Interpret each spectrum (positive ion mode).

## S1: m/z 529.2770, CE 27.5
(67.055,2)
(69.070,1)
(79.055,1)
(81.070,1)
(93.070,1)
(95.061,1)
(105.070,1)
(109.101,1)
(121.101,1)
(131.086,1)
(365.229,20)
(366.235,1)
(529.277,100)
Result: Small ions: 131.086 C10H11+, 105.070 C8H9+, 81.070 C6H9+. Formula: undetermined. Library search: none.

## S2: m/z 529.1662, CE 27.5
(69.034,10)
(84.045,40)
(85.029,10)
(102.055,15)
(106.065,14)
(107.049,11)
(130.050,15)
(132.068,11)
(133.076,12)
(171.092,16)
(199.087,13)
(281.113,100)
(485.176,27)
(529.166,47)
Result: Candidate ion formulas, none certain: C22H29N2O13+ (85% of fragment height). The first would be C22H28N2O13 as [M+H]+. Under C22H29N2O13+: main product ions: 281.113 C13H17N2O5+, 199.087 C12H11N2O+, 171.092 C11H11N2+, 133.076 C8H9N2+, 130.050 C5H8NO3+, 107.049 C7H7O+, 106.065 C7H8N+, 102.055 C4H8NO2+, 85.029 C4H5O2+, 84.045 C4H6NO+, 69.034 C4H5O+. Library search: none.

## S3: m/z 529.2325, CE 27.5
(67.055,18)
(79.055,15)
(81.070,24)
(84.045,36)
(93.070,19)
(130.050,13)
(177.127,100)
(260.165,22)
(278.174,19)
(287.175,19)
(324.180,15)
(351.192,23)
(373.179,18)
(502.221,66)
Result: Small ions: 130.050 C5H8NO3+, 93.070 C7H9+, 84.045 C4H6NO+, 81.070 C6H9+, 79.055 C6H7+. Formula: undetermined. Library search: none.

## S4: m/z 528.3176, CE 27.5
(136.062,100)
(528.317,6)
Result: Best ion formula, uncertain: C28H42N5O5+.

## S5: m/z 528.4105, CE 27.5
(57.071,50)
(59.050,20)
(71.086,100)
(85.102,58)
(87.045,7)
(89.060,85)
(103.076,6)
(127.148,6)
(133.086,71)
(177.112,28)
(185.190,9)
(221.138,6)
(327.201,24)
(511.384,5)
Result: [M+NH4]+ of C26H54O9; a weak lead is CCCCCCCCCCOCCOCCOCCOCCOCCOCCOCCOCCO or something close to it. Class: Organooxygen compounds.
Peak assignments: 511.384 C26H55O9+ loss of NH3 | 185.190 C12H25O+ | 177.112 C8H17O4+ | 133.086 C6H13O3+ | 127.148 C9H19+ | 103.076 C5H11O2+ | 89.060 C4H9O2+ | 87.045 C4H7O2+ | 85.102 C6H13+ | 71.086 C5H11+ | 59.050 C3H7O+ | 57.071 C4H9+
Possible structures for C26H54O9 [M+NH4]+ (probability): CCCCCCCCCCOCCOCCOCCOCCOCCOCCOCCOCCO, p=0.69 | other, p=0.31

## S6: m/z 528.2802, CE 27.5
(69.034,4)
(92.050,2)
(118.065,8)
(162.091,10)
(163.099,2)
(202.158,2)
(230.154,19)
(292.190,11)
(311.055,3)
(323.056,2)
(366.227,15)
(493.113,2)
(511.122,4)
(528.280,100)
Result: Best ion formula, uncertain: C26H42NO10+.
Peak assignments: 528.280 precursor | 366.227 C20H32NO5+ | 292.190 C17H26NO3+ | 230.154 C15H20NO+ | 163.099 C10H13NO+• | 162.091 C10H12NO+ | 118.065 C8H8N+ | 92.050 C6H6N+ | 69.034 C4H5O+

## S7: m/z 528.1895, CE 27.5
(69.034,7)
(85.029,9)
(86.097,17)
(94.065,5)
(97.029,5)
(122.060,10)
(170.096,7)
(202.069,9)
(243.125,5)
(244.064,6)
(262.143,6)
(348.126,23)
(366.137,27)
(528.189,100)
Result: Losses from the precursor: C6H10O5 to 366.137, C6H12O6 to 348.126. Small ions: 170.096 C12H12N+, 122.060 C7H8NO+, 97.029 C5H5O2+, 94.065 C6H8N+, 86.097 C5H12N+, 85.029 C4H5O2+. Formula: undetermined. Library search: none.

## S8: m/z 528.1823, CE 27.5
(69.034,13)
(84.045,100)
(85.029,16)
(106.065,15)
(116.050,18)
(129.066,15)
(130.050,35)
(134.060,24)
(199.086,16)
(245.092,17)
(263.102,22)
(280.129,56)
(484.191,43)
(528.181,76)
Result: Small ions: 134.060 C8H8NO+, 130.050 C5H8NO3+, 129.066 C5H9N2O2+, 116.050 C8H6N+, 106.065 C7H8N+, 85.029 C4H5O2+, 84.045 C4H6NO+. Formula: undetermined. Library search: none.

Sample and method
Species named by the depositors: Passiflora edulis
MS platform: Q Exactive
Project: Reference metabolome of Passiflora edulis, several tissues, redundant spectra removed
